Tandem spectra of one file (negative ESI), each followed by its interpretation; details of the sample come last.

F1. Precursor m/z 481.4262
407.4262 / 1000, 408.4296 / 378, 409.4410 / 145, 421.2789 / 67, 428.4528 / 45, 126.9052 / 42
C30H57O4-; most likely C30H58O4 as [M-H]-. No structure assigned. (p = 0.84). Elutes at 10.9 min.
Assigned peaks: 409.4410 = C28H57O- loss of C2O3; 407.4262 = C28H55O- loss of C2H2O3

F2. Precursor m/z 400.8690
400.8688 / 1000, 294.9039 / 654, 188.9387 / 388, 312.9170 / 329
Reads as inorganic or metal-containing ion. (p = 0.80). Elutes at 11.9 min.

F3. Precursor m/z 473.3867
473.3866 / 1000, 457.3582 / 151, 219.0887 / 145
Composition C27H53O6-; not identified further. This scan alone may not settle the call. Elutes at 10.7 min.

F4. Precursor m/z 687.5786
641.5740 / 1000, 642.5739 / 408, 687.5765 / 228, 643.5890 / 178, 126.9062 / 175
Reads as inorganic or metal-containing ion. (p = 0.80). Elutes at 10.8 min.

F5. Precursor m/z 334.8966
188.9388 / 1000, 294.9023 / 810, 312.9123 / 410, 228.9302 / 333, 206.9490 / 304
Reads as inorganic or metal-containing ion. (p = 0.80). Elutes at 12.0 min.

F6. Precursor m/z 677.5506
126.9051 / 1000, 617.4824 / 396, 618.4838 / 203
Reads as inorganic or metal-containing ion. This scan alone may not settle the call. (p = 0.78). Elutes at 10.8 min.

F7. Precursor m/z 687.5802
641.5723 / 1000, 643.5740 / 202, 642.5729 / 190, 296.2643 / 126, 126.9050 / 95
Reads as inorganic or metal-containing ion. (p = 0.80). Elutes at 10.7 min.

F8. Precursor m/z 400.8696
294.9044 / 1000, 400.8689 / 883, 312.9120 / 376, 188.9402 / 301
Reads as inorganic or metal-containing ion. (p = 0.80). Elutes at 12.0 min.

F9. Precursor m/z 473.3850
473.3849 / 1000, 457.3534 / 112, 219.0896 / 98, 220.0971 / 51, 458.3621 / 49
Composition C27H53O6-; not identified further. This scan alone may not settle the call. (p = 0.92). Elutes at 10.8 min.
Assigned peaks: 473.3849 = precursor; 457.3534 = C26H49O6- loss of CH4

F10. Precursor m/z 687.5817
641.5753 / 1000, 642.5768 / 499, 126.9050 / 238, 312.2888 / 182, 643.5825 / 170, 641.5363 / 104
Reads as inorganic or metal-containing ion. (p = 0.80). Elutes at 10.8 min.

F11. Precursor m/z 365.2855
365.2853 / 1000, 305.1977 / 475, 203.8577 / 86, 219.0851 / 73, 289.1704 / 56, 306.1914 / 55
Best ion formula, uncertain: C26H37O-. Another ion of the same compound would help confirm this. Elutes at 10.7 min.

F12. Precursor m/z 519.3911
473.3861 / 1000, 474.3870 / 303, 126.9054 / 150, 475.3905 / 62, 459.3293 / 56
Best ion formula, uncertain: C28H55O8-. This scan alone may not settle the call. (p = 0.84). Elutes at 10.7 min.
Assigned peaks: 473.3861 = C27H53O6- loss of CH2O2

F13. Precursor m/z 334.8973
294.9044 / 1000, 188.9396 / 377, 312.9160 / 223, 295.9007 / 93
Reads as inorganic or metal-containing ion. (p = 0.80). Elutes at 12.0 min.

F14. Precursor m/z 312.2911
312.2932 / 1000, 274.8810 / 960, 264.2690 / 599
C19H38NO2-; most likely C19H39NO2 as [M-H]-. No structure assigned. Elutes at 10.8 min.

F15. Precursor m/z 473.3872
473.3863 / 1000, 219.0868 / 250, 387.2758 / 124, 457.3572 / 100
Composition C27H53O6-; not identified further. This scan alone may not settle the call. (p = 0.92). Elutes at 10.7 min.
Assigned peaks: 473.3863 = precursor; 387.2758 = C21H39O6- loss of C6H14; 219.0868 = C9H15O6-

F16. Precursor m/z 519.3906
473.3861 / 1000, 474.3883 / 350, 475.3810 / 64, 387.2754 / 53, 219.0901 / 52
Best ion formula, uncertain: C28H55O8-. This scan alone may not settle the call. (p = 0.84). Elutes at 10.8 min.
Assigned peaks: 473.3861 = C27H53O6- loss of CH2O2; 387.2754 = C21H39O6-

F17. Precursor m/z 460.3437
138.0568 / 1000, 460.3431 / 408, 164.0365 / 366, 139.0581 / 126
Best ion formula, uncertain: C28H46NO4-. (p = 0.54). Elutes at 11.3 min.
Assigned peaks: 460.3431 = precursor; 138.0568 = C7H8NO2-
Candidates for C28H47NO4 [M-H]-, with the chance of each: CC(=CCOC(=O)CCC1=C(C)C(O)=NC1=O)CCCC(C)CCCC(C)CCCC(C)C 45%; other 55%

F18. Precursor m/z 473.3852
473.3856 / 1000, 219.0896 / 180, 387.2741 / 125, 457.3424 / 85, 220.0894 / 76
Composition C27H53O6-; not identified further. This scan alone may not settle the call. Elutes at 10.7 min.

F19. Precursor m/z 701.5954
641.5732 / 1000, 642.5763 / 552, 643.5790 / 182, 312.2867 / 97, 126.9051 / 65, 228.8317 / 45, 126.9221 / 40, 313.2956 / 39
Best ion formula, uncertain: C41H81O8-. Another ion of the same compound would help confirm this. (p = 0.55). Elutes at 10.7 min.
Assigned peaks: 641.5732 = C39H77O6- loss of C2H4O2

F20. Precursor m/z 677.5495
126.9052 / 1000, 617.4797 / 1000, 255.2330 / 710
Reads as inorganic or metal-containing ion. This scan alone may not settle the call. (p = 0.78). Elutes at 10.9 min.

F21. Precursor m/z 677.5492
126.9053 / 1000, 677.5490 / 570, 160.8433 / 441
Best ion formula, uncertain: C39H78ClO6-. Another ion of the same compound would help confirm this. Much of the strong signal is not assigned to this ion. Elutes at 10.9 min.

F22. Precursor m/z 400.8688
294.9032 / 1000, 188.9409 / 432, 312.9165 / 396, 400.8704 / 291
Reads as inorganic or metal-containing ion. (p = 0.80). Elutes at 11.9 min.

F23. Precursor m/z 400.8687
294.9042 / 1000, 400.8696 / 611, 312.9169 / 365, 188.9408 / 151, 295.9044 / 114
Reads as inorganic or metal-containing ion. (p = 0.80). Elutes at 12.0 min.

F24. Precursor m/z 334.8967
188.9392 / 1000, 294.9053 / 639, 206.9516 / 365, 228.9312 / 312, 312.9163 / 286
Reads as inorganic or metal-containing ion. (p = 0.80). Elutes at 12.0 min.

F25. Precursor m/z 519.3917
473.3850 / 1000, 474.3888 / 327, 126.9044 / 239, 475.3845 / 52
Best ion formula, uncertain: C28H55O8-. This scan alone may not settle the call. (p = 0.84). Elutes at 10.7 min.
Assigned peaks: 473.3850 = C27H53O6- loss of CH2O2

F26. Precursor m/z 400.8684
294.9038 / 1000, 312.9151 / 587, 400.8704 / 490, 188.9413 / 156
Reads as inorganic or metal-containing ion. (p = 0.80). Elutes at 12.0 min.

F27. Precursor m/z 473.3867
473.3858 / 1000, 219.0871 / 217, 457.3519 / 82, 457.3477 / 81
Composition C27H53O6-; not identified further. This scan alone may not settle the call. (p = 0.92). Elutes at 10.7 min.
Assigned peaks: 473.3858 = precursor; 457.3519 = C26H49O6- loss of CH4; 219.0871 = C9H15O6-

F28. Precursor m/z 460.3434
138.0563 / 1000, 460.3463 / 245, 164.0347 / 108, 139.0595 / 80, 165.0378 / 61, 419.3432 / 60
Best ion formula, uncertain: C28H46NO4-. (p = 0.54). Elutes at 11.3 min.
Assigned peaks: 460.3463 = precursor; 164.0347 = C8H6NO3-; 138.0563 = C7H8NO2-
Candidates for C28H47NO4 [M-H]-, with the chance of each: CC(=CCOC(=O)CCC1=C(C)C(O)=NC1=O)CCCC(C)CCCC(C)CCCC(C)C 45%; other 55%

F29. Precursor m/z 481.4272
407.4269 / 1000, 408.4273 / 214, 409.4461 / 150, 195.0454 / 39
C30H57O4-; most likely C30H58O4 as [M-H]-. No structure assigned. (p = 0.83). Elutes at 11.0 min.
Assigned peaks: 407.4269 = C28H55O- loss of C2H2O3

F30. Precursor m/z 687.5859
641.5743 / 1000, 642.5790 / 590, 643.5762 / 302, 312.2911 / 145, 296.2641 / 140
Reads as inorganic or metal-containing ion. (p = 0.80). Elutes at 11.0 min.

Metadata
Sample origin: Asparagopsis taxiformis
Mass spectrometer: Bruker timsTOF
Preparation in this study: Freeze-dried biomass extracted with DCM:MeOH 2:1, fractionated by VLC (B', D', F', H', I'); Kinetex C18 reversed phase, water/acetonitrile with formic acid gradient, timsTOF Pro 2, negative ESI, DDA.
Time: Fall
Sampling year: 2022
Material: gametophyte thalli
Run details: temp: 26; chromatography: Reversed phase; Phenomenex Kinetex C18 (50 x 2.1mm,1.7um)
Dataset: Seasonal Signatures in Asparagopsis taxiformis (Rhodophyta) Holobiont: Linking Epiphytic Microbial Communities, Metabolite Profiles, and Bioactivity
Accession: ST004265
